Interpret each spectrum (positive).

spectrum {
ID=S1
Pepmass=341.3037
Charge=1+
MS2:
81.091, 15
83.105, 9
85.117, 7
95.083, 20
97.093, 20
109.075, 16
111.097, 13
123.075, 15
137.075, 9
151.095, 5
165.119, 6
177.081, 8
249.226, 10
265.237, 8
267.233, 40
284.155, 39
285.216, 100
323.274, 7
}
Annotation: Tentative composition C21H41O3+. A better scan would help confirm this. Some main peaks are unassigned, so the spectrum may be mixed. RT 1583 s.

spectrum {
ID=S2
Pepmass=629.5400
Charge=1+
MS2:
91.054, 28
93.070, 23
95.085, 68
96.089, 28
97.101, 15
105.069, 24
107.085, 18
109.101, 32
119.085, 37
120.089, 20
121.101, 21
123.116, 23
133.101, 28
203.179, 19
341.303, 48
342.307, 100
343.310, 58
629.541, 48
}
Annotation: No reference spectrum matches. No formula scored well. Small ions: 133.101 C10H13+, 123.116 C9H15+, 121.101 C9H13+, 119.085 C9H11+, 109.101 C8H13+, 107.085 C8H11+, 105.069 C8H9+, 97.101 C7H13+, 95.085 C7H11+, 93.070 C7H9+, 91.054 C7H7+. Commonly read as 91.054 (benzyl or tropylium), though other structures fit. RT 1584 s.

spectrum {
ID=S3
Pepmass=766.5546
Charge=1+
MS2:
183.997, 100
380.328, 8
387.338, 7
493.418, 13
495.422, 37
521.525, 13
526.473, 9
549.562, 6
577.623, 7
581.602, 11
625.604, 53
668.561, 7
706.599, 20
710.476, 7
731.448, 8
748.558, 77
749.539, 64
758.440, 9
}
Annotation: Tentative composition C40H81NO10P+. A better scan would help confirm this. RT 1586 s.

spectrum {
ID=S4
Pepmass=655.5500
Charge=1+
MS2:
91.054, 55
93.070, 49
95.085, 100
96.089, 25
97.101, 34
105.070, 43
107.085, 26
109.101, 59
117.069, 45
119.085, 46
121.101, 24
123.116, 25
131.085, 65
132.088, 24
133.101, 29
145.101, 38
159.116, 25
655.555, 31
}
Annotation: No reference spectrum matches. Tentative formulas, best first: C39H75O7+ (score 0.23, explains 88%). Small ions: 159.116 C12H15+, 145.101 C11H13+, 133.101 C10H13+, 131.085 C10H11+, 123.116 C9H15+, 121.101 C9H13+, 119.085 C9H11+, 117.069 C9H9+, 109.101 C8H13+, 107.085 C8H11+, 105.070 C8H9+, 97.101 C7H13+, 95.085 C7H11+, 93.070 C7H9+, 91.054 C7H7+. Commonly read as 91.054 (benzyl or tropylium), though other structures fit. RT 1593 s.

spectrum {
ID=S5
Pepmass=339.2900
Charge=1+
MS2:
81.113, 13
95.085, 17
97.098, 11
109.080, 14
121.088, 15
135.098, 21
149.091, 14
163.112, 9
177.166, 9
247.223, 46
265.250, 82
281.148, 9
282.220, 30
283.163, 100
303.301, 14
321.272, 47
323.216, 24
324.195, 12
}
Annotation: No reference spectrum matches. No formula scored well. Small ions: 95.085 C7H11+. RT 1597 s.

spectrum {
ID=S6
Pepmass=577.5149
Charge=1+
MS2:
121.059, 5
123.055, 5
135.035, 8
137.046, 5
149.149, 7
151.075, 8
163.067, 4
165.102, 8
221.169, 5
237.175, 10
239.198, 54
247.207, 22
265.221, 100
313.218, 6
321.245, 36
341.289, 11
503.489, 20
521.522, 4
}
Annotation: Composition C37H69O4+; not identified further. A better scan would help confirm this. RT 1606 s.

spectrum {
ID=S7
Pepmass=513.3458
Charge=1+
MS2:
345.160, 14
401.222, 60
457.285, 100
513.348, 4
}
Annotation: Tentative composition C32H50O3P+. Confidence 0.72. RT 1606 s.
Peak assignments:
345.160: C20H26O3P+
401.222: C24H34O3P+
457.285: C28H42O3P+ loss of C4H8
513.348: precursor
Candidates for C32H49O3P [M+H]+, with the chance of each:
CC(C)COp1oc2c(C(C)(C)C)cc(C(C)(C)C)cc2c2cc(C(C)(C)C)cc(C(C)(C)C)c2o1: 0.12
CCCCOp1oc2c(C(C)(C)C)cc(C(C)(C)C)cc2c2cc(C(C)(C)C)cc(C(C)(C)C)c2o1 (in silico): 0.08
CC(C)COp1oc2c(CC(C)C)cc(CC(C)C)cc2c2cc(CC(C)C)cc(CC(C)C)c2o1: 0.04
other: 0.76

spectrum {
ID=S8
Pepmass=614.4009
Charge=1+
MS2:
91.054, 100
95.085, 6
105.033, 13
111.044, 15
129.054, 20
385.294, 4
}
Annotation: C36H56NO7+; most likely C36H52O7 as [M+NH4]+. No structure assigned. Confidence 0.86. RT 1607 s.
Peak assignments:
91.054: C7H7+
95.085: C7H11+
105.033: C7H5O+
111.044: C6H7O2+
129.054: C6H9O3+
385.294: C22H41O5+

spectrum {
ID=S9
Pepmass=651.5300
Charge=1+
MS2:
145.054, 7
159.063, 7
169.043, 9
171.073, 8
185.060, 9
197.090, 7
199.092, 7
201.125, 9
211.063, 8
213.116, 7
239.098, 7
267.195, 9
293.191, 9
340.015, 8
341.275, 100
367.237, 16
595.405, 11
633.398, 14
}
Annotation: Composition C43H71O4+; not identified further. A better scan would help confirm this. Some main peaks are unassigned, so the spectrum may be mixed. RT 1617 s.

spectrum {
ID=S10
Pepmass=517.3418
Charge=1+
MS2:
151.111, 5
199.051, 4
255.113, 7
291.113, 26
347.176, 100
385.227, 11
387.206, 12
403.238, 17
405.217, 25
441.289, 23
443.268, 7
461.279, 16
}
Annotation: Tentative composition C31H50O4P+. Confidence 0.55. RT 1618 s.
Peak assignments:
151.111: C10H15O+
199.051: C9H12O3P+
255.113: C13H20O3P+
291.113: C16H20O3P+
347.176: C20H28O3P+
387.206: C23H32O3P+
403.238: C24H36O3P+
405.217: C23H34O4P+
443.268: C27H40O3P+ loss of C4H10O
461.279: C27H42O4P+ loss of C4H8

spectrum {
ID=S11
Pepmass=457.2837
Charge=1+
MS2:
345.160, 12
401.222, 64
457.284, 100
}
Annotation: Tentative composition C28H42O3P+. A better scan would help confirm this. Confidence 0.69. RT 1621 s.
Peak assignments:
345.160: C20H26O3P+
401.222: C24H34O3P+ loss of C4H8
457.284: precursor
Candidates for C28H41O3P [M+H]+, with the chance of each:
CC(C)(C)c1cc(C(C)(C)C)c2op(O)oc3c(C(C)(C)C)cc(C(C)(C)C)cc3c2c1: 0.17
other: 0.83

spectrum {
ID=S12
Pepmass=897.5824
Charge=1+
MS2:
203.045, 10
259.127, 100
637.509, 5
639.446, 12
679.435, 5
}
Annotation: Tentative composition C49H86O12P+. This ion alone may not settle the call. RT 1622 s.

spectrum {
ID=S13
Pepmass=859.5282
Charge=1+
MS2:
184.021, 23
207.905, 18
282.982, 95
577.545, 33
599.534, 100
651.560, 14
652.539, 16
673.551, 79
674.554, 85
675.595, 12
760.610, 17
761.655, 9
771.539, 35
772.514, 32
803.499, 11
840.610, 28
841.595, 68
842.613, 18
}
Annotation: Tentative composition C45H80O13P+. A better scan would help confirm this. RT 1623 s.

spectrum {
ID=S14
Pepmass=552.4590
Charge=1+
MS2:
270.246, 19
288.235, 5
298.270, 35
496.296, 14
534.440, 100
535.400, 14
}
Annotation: Tentative composition C33H62NO5+. A better scan would help confirm this. RT 1624 s.

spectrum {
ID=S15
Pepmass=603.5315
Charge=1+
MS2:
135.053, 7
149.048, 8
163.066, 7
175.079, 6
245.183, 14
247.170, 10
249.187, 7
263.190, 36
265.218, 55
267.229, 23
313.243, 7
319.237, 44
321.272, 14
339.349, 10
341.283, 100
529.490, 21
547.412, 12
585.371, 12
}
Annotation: Tentative composition C39H71O4+. A better scan would help confirm this. Some main peaks are unassigned, so the spectrum may be mixed. RT 1627 s.

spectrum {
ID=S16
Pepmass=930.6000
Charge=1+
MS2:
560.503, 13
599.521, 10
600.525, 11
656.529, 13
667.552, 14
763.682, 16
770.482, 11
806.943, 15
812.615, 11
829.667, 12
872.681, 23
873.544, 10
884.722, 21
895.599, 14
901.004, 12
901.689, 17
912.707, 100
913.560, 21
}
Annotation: Tentative composition C49H89NO13P+. A better scan would help confirm this. Some main peaks are unassigned, so the spectrum may be mixed. RT 1628 s.

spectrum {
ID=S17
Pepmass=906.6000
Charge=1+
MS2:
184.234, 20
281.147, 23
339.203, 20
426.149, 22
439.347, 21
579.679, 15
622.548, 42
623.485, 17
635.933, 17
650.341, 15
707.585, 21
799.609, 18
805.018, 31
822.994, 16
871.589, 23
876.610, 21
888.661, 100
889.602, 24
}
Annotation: Tentative composition C47H89NO13P+. This ion alone may not settle the call. RT 1638 s.

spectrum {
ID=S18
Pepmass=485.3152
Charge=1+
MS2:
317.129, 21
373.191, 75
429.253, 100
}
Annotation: Tentative composition C30H46O3P+. Class: Benzene and substituted derivatives. Confidence 0.64. RT 1638 s.
Peak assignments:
317.129: C18H22O3P+
373.191: C22H30O3P+
429.253: C26H38O3P+ loss of C4H8

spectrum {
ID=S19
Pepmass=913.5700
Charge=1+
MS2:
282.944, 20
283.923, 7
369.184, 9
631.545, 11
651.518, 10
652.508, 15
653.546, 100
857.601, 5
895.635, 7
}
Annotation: C47H87NaO13P+; most likely C47H87O13P as [M+Na]+. No structure assigned. A better scan would help confirm this. Confidence 0.76. RT 1651 s.
Peak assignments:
282.944: C4H5NaO11P+
369.184: C26H25O2+
631.545: C44H71O2+
651.518: C39H71O7+

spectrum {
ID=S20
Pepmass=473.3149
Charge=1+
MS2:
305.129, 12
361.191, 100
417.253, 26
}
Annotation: Tentative composition C29H46O3P+. Class: Benzene and substituted derivatives. Confidence 0.72. RT 1653 s.
Peak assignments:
305.129: C17H22O3P+
361.191: C21H30O3P+
417.253: C25H38O3P+ loss of C4H8
Candidates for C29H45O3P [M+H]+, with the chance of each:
CC(C)(C)c1ccc(OP(C)(=O)Oc2ccc(C(C)(C)C)cc2C(C)(C)C)c(C(C)(C)C)c1: 0.30
bis(2,4-ditert-butylphenyl) methyl phosphite, COP(Oc1ccc(C(C)(C)C)cc1C(C)(C)C)Oc1ccc(C(C)(C)C)cc1C(C)(C)C: 0.11
Cc1cc(C(C)(C)C)c(OP(O)Oc2ccc(C(C)(C)C)cc2C(C)(C)C)c(C(C)(C)C)c1: 0.04
Cc1cc(C(C)(C)C)cc(C(C)(C)C)c1OP(O)Oc1ccc(C(C)(C)C)cc1C(C)(C)C: 0.03
other: 0.52

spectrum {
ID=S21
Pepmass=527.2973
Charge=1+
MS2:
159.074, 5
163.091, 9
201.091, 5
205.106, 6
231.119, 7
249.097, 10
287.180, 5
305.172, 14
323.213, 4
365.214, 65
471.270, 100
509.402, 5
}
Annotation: Tentative composition C31H43O7+. A better scan would help confirm this. RT 1655 s.

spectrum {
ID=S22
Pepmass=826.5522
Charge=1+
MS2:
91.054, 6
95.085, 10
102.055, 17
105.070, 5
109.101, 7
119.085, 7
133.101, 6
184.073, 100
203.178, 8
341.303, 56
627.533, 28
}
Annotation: C45H81NO10P+; most likely C45H80NO10P as [M+H]+. No structure assigned. Class: Glycerophospholipids. A better scan would help confirm this. Confidence 0.81. RT 1655 s.
Peak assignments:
91.054: C7H7+
95.085: C7H11+
102.055: C4H8NO2+
105.070: C8H9+
109.101: C8H13+
119.085: C9H11+
133.101: C10H13+
184.073: C5H15NO4P+
203.178: C15H23+
341.303: C21H41O3+
627.533: C41H71O4+
Candidates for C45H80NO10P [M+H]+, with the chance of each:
CCCCCC=CCC=CCC=CCC=CCCCC(=O)OC(COC(=O)CCCCCCCCCCCCCCCCC)COP(=O)(O)OCCNCC(=O)O: 0.18
other: 0.82

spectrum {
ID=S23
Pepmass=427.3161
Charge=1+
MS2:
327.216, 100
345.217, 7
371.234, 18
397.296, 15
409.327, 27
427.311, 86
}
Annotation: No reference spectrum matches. No formula scored well. RT 1664 s.

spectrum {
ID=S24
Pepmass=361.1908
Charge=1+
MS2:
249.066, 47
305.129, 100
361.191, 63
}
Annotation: Tentative composition C21H30O3P+. Class: Benzene and substituted derivatives. Confidence 0.63. RT 1666 s.
Peak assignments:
249.066: C13H14O3P+
305.129: C17H22O3P+ loss of C4H8
361.191: precursor
Candidates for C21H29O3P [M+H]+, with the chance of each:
CC(C)(C)c1ccc(OP(C)(=O)Oc2ccc(C(C)(C)C)cc2)cc1: 0.19
CC(C)(C)c1ccccc1OP(C)(=O)Oc1ccccc1C(C)(C)C (in silico): 0.03
other: 0.78

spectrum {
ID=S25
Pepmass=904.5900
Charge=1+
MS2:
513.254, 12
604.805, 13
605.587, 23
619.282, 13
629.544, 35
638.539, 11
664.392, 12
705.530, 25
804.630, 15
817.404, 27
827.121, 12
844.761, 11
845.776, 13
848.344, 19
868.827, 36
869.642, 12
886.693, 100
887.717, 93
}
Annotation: Tentative composition C47H87NO13P+. A better scan would help confirm this. Some main peaks are unassigned, so the spectrum may be mixed. RT 1668 s.

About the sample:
Sample origin: Homo sapiens
Mass spectrometer: LTQ Orbitrap Velos
Study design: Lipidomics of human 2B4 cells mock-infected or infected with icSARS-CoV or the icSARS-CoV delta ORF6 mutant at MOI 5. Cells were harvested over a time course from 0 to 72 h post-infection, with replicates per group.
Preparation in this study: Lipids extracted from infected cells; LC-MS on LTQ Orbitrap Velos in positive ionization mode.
Sample metadata: method: lipidomics, positive ionization, LTQ Orbitrap Velos; treatment: mock infection; material: cells; dose: MOI 5; time: 24 h post-infection; strain: 2B4
Dataset: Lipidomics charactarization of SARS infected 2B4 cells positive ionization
